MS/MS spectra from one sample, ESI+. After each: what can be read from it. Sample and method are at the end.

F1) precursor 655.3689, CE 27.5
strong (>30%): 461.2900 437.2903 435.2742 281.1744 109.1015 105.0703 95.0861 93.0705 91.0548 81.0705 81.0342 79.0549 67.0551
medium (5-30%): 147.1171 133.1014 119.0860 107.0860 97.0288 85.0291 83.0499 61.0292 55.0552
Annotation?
Ion formula probably C34H55O12+.
Fragment ions: m/z 55.0552 C4H7+ | m/z 61.0292 C2H5O2+ | m/z 67.0551 C5H7+ | m/z 79.0549 C6H7+ | m/z 81.0342 C5H5O+ | m/z 81.0705 C6H9+ | m/z 83.0499 C5H7O+ | m/z 85.0291 C4H5O2+ | m/z 91.0548 C7H7+ | m/z 93.0705 C7H9+ | m/z 95.0861 C7H11+ | m/z 97.0288 C5H5O2+ | m/z 105.0703 C8H9+ | m/z 107.0860 C8H11+ | m/z 109.1015 C8H13+ | m/z 119.0860 C9H11+ | m/z 133.1014 C10H13+ | m/z 147.1171 C11H15+ | m/z 281.1744 C16H25O4+ | m/z 435.2742 C25H39O6+ | m/z 437.2903 C25H41O6+ | m/z 461.2900 C27H41O6+ (C7H14O6 lost)

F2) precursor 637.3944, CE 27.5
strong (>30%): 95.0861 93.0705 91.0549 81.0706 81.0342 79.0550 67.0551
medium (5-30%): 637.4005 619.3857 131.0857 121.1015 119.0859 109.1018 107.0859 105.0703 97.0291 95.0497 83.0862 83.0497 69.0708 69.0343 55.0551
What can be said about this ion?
Likely formula C35H56O10 ([M+H]+, ion C35H57O10+).
Fragment ions: m/z 55.0551 C4H7+ | m/z 67.0551 C5H7+ | m/z 69.0343 C4H5O+ | m/z 69.0708 C5H9+ | m/z 79.0550 C6H7+ | m/z 81.0342 C5H5O+ | m/z 81.0706 C6H9+ | m/z 83.0497 C5H7O+ | m/z 83.0862 C6H11+ | m/z 91.0549 C7H7+ | m/z 93.0705 C7H9+ | m/z 95.0497 C6H7O+ | m/z 95.0861 C7H11+ | m/z 97.0291 C5H5O2+ | m/z 105.0703 C8H9+ | m/z 107.0859 C8H11+ | m/z 109.1018 C8H13+ | m/z 119.0859 C9H11+ | m/z 121.1015 C9H13+ | m/z 131.0857 C10H11+ | m/z 619.3857 C35H55O9+ (H2O lost) | m/z 637.4005 precursor

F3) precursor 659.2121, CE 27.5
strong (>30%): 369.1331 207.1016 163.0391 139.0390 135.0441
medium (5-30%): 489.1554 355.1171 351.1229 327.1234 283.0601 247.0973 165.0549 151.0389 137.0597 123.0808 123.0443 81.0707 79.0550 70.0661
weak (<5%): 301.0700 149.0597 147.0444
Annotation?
Formula candidates: C36H35O12+ (score 0.74, explains 90%). Top candidate: [M+H]+ of C36H34O12. Assuming C36H35O12+: fragments: 489.1554 C28H25O8+, 369.1331 C21H21O6+, 355.1171 C20H19O6+, 351.1229 C21H19O5+, 327.1234 C19H19O5+, 283.0601 C16H11O5+, 247.0973 C14H15O4+, 207.1016 C12H15O3+, 165.0549 C9H9O3+, 163.0391 C9H7O3+, 151.0389 C8H7O3+, 149.0597 C9H9O2+, 147.0444 C9H7O2+, 139.0390 C7H7O3+, 137.0597 C8H9O2+, 135.0441 C8H7O2+, 123.0808 C8H11O+, 123.0443 C7H7O2+, 81.0707 C6H9+, 79.0550 C6H7+. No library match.

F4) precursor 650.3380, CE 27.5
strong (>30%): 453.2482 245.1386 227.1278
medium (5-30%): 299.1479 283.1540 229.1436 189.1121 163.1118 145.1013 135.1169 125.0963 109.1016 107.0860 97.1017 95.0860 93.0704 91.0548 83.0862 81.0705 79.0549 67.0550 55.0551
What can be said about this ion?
Formula candidates: C30H52NO14+ (score 0.80, explains 79%). Top candidate: [M+NH4]+ of C30H48O14. Assuming C30H52NO14+: peaks explained: 453.2482 C24H37O8+, 283.1540 C15H23O5+, 245.1386 C12H21O5+, 229.1436 C12H21O4+, 227.1278 C12H19O4+, 189.1121 C9H17O4+, 163.1118 C11H15O+, 145.1013 C11H13+, 135.1169 C10H15+, 125.0963 C8H13O+, 109.1016 C8H13+, 107.0860 C8H11+, 97.1017 C7H13+, 95.0860 C7H11+, 93.0704 C7H9+, 91.0548 C7H7+, 83.0862 C6H11+, 81.0705 C6H9+, 79.0549 C6H7+, 67.0550 C5H7+, 55.0551 C4H7+. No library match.

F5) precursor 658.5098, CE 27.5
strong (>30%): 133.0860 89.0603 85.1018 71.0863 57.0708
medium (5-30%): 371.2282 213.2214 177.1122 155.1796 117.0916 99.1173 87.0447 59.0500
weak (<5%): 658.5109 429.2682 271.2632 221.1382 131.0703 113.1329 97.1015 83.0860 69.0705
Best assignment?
Tentatively C13-Alcohol-10-ethoxylate, CCCCCCCCCCCCCOCCOCCOCCOCCOCCOCCOCCOCCOCCOCCO or a related isomer (C33H68O11, [M+NH4]+). Class: Organooxygen compounds.
Fragment ions: m/z 57.0708 C4H9+ | m/z 59.0500 C3H7O+ | m/z 71.0863 C5H11+ | m/z 85.1018 C6H13+ | m/z 87.0447 C4H7O2+ | m/z 89.0603 C4H9O2+ | m/z 99.1173 C7H15+ | m/z 113.1329 C8H17+ | m/z 117.0916 C6H13O2+ | m/z 133.0860 C6H13O3+ | m/z 155.1796 C11H23+ | m/z 177.1122 C8H17O4+ | m/z 213.2214 C14H29O+ | m/z 271.2632 C17H35O2+ | m/z 371.2282 C16H35O9+ | m/z 658.5109 precursor
Chance of each structure for C33H68O11 [M+NH4]+: C13-Alcohol-10-ethoxylate, CCCCCCCCCCCCCOCCOCCOCCOCCOCCOCCOCCOCCOCCOCCO 0.38 | CC(C)CCCCCCCCCCOCCOCCOCCOCCOCCOCCOCCOCCOCCOCCO 0.04 | not listed 0.58

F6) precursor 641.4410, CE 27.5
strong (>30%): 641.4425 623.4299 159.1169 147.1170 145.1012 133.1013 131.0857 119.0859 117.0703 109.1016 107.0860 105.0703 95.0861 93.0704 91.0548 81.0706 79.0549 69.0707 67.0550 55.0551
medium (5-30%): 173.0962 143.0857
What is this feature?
Low-mass fragments fit 159.1169 C12H15+, 147.1170 C11H15+, 145.1012 C11H13+, 143.0857 C11H11+, 133.1013 C10H13+, 131.0857 C10H11+, 119.0859 C9H11+, 117.0703 C9H9+, 109.1016 C8H13+, 107.0860 C8H11+, 105.0703 C8H9+, 95.0861 C7H11+, 93.0704 C7H9+, 91.0548 C7H7+. No confident formula. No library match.

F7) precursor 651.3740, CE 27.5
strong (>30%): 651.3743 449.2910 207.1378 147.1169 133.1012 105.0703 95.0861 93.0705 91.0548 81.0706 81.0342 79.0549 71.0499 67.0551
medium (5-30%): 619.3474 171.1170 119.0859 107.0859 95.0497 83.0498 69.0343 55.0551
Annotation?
Precursor loses CH4O to 619.3474. Low-mass fragments fit 171.1170 C13H15+, 147.1169 C11H15+, 133.1012 C10H13+, 119.0859 C9H11+, 107.0859 C8H11+, 105.0703 C8H9+, 95.0861 C7H11+, 95.0497 C6H7O+, 93.0705 C7H9+, 91.0548 C7H7+. No confident formula. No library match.

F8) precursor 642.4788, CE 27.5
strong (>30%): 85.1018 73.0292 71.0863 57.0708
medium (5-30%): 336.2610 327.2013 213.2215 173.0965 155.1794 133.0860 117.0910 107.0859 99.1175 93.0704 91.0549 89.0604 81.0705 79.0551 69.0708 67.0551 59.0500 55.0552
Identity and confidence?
Ion formula probably C32H68NO11+. This spectrum alone may not be enough to confirm it.
Fragment ions: m/z 55.0552 C4H7+ | m/z 57.0708 C4H9+ | m/z 59.0500 C3H7O+ | m/z 67.0551 C5H7+ | m/z 69.0708 C5H9+ | m/z 71.0863 C5H11+ | m/z 73.0292 C3H5O2+ | m/z 79.0551 C6H7+ | m/z 81.0705 C6H9+ | m/z 85.1018 C6H13+ | m/z 89.0604 C4H9O2+ | m/z 91.0549 C7H7+ | m/z 93.0704 C7H9+ | m/z 99.1175 C7H15+ | m/z 107.0859 C8H11+ | m/z 117.0910 C6H13O2+ | m/z 133.0860 C6H13O3+ | m/z 155.1794 C11H23+ | m/z 173.0965 C12H13O+ | m/z 213.2215 C14H29O+ | m/z 327.2013 C14H31O8+
Chance of each structure for C32H64O11 [M+NH4]+: CCCCCCCCCCCCOCCOCCOCCOCCOCCOCCOCCOCCOCCOC(C)=O 0.24 | not listed 0.76

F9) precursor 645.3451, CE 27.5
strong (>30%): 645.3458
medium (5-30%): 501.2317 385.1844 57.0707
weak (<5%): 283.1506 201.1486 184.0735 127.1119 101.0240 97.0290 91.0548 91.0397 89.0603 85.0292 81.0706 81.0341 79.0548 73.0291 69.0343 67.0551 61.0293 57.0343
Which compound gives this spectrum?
Low-mass fragments fit 127.1119 C8H15O+, 97.0290 C5H5O2+, 91.0548 C7H7+, 89.0603 C4H9O2+, 79.0548 C6H7+. No confident formula. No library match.

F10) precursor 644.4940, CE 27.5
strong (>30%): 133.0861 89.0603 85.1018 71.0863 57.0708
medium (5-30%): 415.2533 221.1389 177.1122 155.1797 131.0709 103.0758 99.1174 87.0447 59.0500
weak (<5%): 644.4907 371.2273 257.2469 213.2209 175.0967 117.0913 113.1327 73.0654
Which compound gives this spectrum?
Tentatively CCCCCCCCCCCCOCCOCCOCCOCCOCCOCCOCCOCCOCCOCCO or a related isomer (C32H66O11, [M+NH4]+).
Fragment ions: m/z 57.0708 C4H9+ | m/z 59.0500 C3H7O+ | m/z 71.0863 C5H11+ | m/z 73.0654 C4H9O+ | m/z 85.1018 C6H13+ | m/z 87.0447 C4H7O2+ | m/z 89.0603 C4H9O2+ | m/z 99.1174 C7H15+ | m/z 103.0758 C5H11O2+ | m/z 131.0709 C6H11O3+ | m/z 133.0861 C6H13O3+ | m/z 155.1797 C11H23+ | m/z 177.1122 C8H17O4+ | m/z 213.2209 C14H29O+ | m/z 221.1389 C10H21O5+ | m/z 415.2533 C18H39O10+ | m/z 644.4907 precursor
Chance of each structure for C32H66O11 [M+NH4]+: CCCCCCCCCCCCOCCOCCOCCOCCOCCOCCOCCOCCOCCOCCO 0.53 | not listed 0.47

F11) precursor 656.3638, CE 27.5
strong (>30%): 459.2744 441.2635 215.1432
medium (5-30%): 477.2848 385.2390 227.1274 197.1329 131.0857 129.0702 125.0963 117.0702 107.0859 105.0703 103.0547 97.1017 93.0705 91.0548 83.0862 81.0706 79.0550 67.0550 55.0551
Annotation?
Likely formula C33H50O12 ([M+NH4]+, ion C33H54NO12+).
Fragment ions: m/z 55.0551 C4H7+ | m/z 67.0550 C5H7+ | m/z 79.0550 C6H7+ | m/z 81.0706 C6H9+ | m/z 83.0862 C6H11+ | m/z 91.0548 C7H7+ | m/z 93.0705 C7H9+ | m/z 97.1017 C7H13+ | m/z 103.0547 C8H7+ | m/z 105.0703 C8H9+ | m/z 107.0859 C8H11+ | m/z 117.0702 C9H9+ | m/z 125.0963 C8H13O+ | m/z 129.0702 C10H9+ | m/z 131.0857 C10H11+ | m/z 197.1329 C15H17+ | m/z 215.1432 C15H19O+ | m/z 227.1274 C12H19O4+ | m/z 385.2390 C24H33O4+ | m/z 459.2744 C27H39O6+ (C6H15NO6 lost) | m/z 477.2848 C27H41O7+ (C6H13NO5 lost)

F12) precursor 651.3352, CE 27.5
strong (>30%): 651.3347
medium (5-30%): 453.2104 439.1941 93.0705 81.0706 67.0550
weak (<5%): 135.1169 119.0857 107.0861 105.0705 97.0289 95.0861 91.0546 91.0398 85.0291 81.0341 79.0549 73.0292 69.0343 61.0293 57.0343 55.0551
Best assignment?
Likely formula C32H52O12 ([M+Na]+, ion C32H52NaO12+).
Fragment ions: m/z 55.0551 C4H7+ | m/z 57.0343 C3H5O+ | m/z 61.0293 C2H5O2+ | m/z 67.0550 C5H7+ | m/z 69.0343 C4H5O+ | m/z 73.0292 C3H5O2+ | m/z 79.0549 C6H7+ | m/z 81.0341 C5H5O+ | m/z 81.0706 C6H9+ | m/z 85.0291 C4H5O2+ | m/z 91.0398 C3H7O3+ | m/z 91.0546 C7H7+ | m/z 93.0705 C7H9+ | m/z 95.0861 C7H11+ | m/z 97.0289 C5H5O2+ | m/z 105.0705 C8H9+ | m/z 107.0861 C8H11+ | m/z 119.0857 C9H11+ | m/z 135.1169 C10H15+ | m/z 439.1941 C20H32NaO9+ | m/z 453.2104 C21H34NaO9+ (C11H18O3 lost) | m/z 651.3347 precursor

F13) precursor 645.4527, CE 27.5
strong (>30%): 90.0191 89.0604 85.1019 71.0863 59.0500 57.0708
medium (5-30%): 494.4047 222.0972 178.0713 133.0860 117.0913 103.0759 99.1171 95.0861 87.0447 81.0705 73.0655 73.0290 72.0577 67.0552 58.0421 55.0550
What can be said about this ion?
Low-mass fragments fit 133.0860 C6H13O3+, 117.0913 C6H13O2+, 103.0759 C5H11O2+, 99.1171 C7H15+, 95.0861 C7H11+. No confident formula. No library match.

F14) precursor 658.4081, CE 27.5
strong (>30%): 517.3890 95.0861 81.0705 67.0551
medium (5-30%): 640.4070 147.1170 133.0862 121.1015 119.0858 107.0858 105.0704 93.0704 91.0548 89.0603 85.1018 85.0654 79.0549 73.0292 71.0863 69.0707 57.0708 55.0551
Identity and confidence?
Ion formula probably C34H61NO9P+.
Fragment ions: m/z 55.0551 C4H7+ | m/z 57.0708 C4H9+ | m/z 67.0551 C5H7+ | m/z 69.0707 C5H9+ | m/z 71.0863 C5H11+ | m/z 73.0292 C3H5O2+ | m/z 79.0549 C6H7+ | m/z 81.0705 C6H9+ | m/z 85.0654 C5H9O+ | m/z 85.1018 C6H13+ | m/z 91.0548 C7H7+ | m/z 93.0704 C7H9+ | m/z 95.0861 C7H11+ | m/z 105.0704 C8H9+ | m/z 107.0858 C8H11+ | m/z 119.0858 C9H11+ | m/z 121.1015 C9H13+ | m/z 147.1170 C11H15+ | m/z 517.3890 C32H53O5+ (C2H8NO4P lost)

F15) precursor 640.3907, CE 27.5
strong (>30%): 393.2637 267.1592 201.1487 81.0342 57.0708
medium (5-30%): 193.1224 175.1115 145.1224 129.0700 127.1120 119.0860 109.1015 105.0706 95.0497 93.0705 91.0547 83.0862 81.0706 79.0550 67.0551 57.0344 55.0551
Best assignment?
Low-mass fragments fit 145.1224 C8H17O2+, 129.0700 C10H9+, 127.1120 C8H15O+, 119.0860 C9H11+, 109.1015 C8H13+, 95.0497 C6H7O+, 91.0547 C7H7+. No confident formula. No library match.

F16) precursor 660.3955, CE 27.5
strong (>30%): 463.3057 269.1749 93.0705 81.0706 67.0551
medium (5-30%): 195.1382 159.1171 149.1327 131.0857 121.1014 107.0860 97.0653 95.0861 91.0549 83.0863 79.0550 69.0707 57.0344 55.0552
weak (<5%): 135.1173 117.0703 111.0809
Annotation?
Likely formula C33H54O12 ([M+NH4]+, ion C33H58NO12+).
Fragment ions: m/z 55.0552 C4H7+ | m/z 57.0344 C3H5O+ | m/z 67.0551 C5H7+ | m/z 69.0707 C5H9+ | m/z 79.0550 C6H7+ | m/z 81.0706 C6H9+ | m/z 83.0863 C6H11+ | m/z 91.0549 C7H7+ | m/z 93.0705 C7H9+ | m/z 95.0861 C7H11+ | m/z 97.0653 C6H9O+ | m/z 107.0860 C8H11+ | m/z 111.0809 C7H11O+ | m/z 117.0703 C9H9+ | m/z 121.1014 C9H13+ | m/z 131.0857 C10H11+ | m/z 135.1173 C10H15+ | m/z 149.1327 C11H17+ | m/z 159.1171 C12H15+ | m/z 195.1382 C12H19O2+ | m/z 269.1749 C15H25O4+ | m/z 463.3057 C27H43O6+ (C6H15NO6 lost)

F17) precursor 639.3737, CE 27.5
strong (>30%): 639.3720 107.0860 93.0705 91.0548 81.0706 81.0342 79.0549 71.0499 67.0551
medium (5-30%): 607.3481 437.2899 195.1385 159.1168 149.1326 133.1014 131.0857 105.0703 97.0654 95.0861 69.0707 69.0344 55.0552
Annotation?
Precursor loses CH4O to 607.3481. Low-mass fragments fit 159.1168 C12H15+, 149.1326 C11H17+, 133.1014 C10H13+, 131.0857 C10H11+, 107.0860 C8H11+, 105.0703 C8H9+, 97.0654 C6H9O+, 95.0861 C7H11+, 93.0705 C7H9+. No confident formula. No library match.

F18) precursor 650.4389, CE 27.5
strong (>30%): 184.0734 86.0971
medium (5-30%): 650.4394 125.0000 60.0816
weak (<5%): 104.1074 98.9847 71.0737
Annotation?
Likely the lipid PC 25:1;O (C33H65NO9P, [M]+).
Fragment ions: m/z 60.0816 C3H10N+ | m/z 86.0971 C5H12N+ | m/z 125.0000 C2H6O4P+ | m/z 184.0734 C5H15NO4P+ | m/z 650.4394 precursor

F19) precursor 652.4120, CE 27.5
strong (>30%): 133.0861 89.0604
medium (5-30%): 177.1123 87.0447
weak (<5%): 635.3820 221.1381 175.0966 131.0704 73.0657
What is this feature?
Likely HO-PEG14-OH, OCCOCCOCCOCCOCCOCCOCCOCCOCCOCCOCCOCCOCCOCCO (C28H58O15, [M+NH4]+).
Fragment ions: m/z 87.0447 C4H7O2+ | m/z 89.0604 C4H9O2+ (*CCOCCO) | m/z 131.0704 C6H11O3+ | m/z 133.0861 C6H13O3+ (*CCOCCOCCO) | m/z 177.1123 C8H17O4+ (*CCOCCOCCOCCO)
Chance of each structure for C28H58O15 [M+NH4]+: HO-PEG14-OH, OCCOCCOCCOCCOCCOCCOCCOCCOCCOCCOCCOCCOCCOCCO 0.85 | not listed 0.15

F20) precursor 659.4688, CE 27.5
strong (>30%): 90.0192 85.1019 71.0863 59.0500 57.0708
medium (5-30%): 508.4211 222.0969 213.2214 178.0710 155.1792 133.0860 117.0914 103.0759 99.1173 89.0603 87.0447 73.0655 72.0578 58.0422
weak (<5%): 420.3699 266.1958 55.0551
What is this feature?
Low-mass fragments fit 155.1792 C11H23+, 133.0860 C6H13O3+, 117.0914 C6H13O2+, 103.0759 C5H11O2+, 99.1173 C7H15+. No confident formula. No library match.

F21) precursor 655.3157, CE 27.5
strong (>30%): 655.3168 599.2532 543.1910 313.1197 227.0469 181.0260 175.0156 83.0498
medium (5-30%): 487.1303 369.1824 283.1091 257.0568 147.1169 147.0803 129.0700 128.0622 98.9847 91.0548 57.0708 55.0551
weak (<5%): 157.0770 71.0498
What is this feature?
Ion formula probably C33H53O9P2+.
Fragment ions: m/z 55.0551 C4H7+ | m/z 57.0708 C4H9+ | m/z 71.0498 C4H7O+ | m/z 83.0498 C5H7O+ | m/z 91.0548 C7H7+ | m/z 98.9847 H4O4P+ | m/z 129.0700 C10H9+ | m/z 147.0803 C10H11O+ | m/z 147.1169 C11H15+ | m/z 175.0156 C6H8O4P+ | m/z 181.0260 C5H10O5P+ | m/z 227.0469 C10H12O4P+ | m/z 257.0568 C11H14O5P+ | m/z 283.1091 C14H20O4P+ | m/z 313.1197 C15H22O5P+ | m/z 369.1824 C19H30O5P+ | m/z 487.1303 C21H29O9P2+ (C12H24 lost) | m/z 543.1910 C25H37O9P2+ (C8H16 lost) | m/z 599.2532 C29H45O9P2+ (C4H8 lost) | m/z 655.3168 precursor
Chance of each structure for C33H52O9P2 [M+H]+: CC(C)(C)c1ccc(OP(=O)(O)OCC2(CO)COP(=O)(Oc3ccc(C(C)(C)C)cc3C(C)(C)C)OC2)c(C(C)(C)C)c1 (in silico) 0.13 | not listed 0.87

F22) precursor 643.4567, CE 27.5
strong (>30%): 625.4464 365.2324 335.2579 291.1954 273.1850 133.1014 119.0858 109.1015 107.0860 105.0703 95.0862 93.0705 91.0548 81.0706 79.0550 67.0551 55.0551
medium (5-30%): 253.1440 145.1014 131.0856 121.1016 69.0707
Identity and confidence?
Ion formula probably C39H63O7+.
Fragment ions: m/z 55.0551 C4H7+ | m/z 67.0551 C5H7+ | m/z 69.0707 C5H9+ | m/z 79.0550 C6H7+ | m/z 81.0706 C6H9+ | m/z 91.0548 C7H7+ | m/z 93.0705 C7H9+ | m/z 95.0862 C7H11+ | m/z 105.0703 C8H9+ | m/z 107.0860 C8H11+ | m/z 109.1015 C8H13+ | m/z 119.0858 C9H11+ | m/z 121.1016 C9H13+ | m/z 131.0856 C10H11+ | m/z 133.1014 C10H13+ | m/z 145.1014 C11H13+ | m/z 253.1440 C14H21O4+ | m/z 273.1850 C18H25O2+ | m/z 291.1954 C18H27O3+ | m/z 335.2579 C21H35O3+ | m/z 365.2324 C21H33O5+ | m/z 625.4464 C39H61O6+ (H2O lost)

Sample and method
Organism listed for the study: Tamarindus indica
MS platform: Q Exactive
Title: Reference metabolome of Tamarindus indica, several tissues, redundant spectra removed
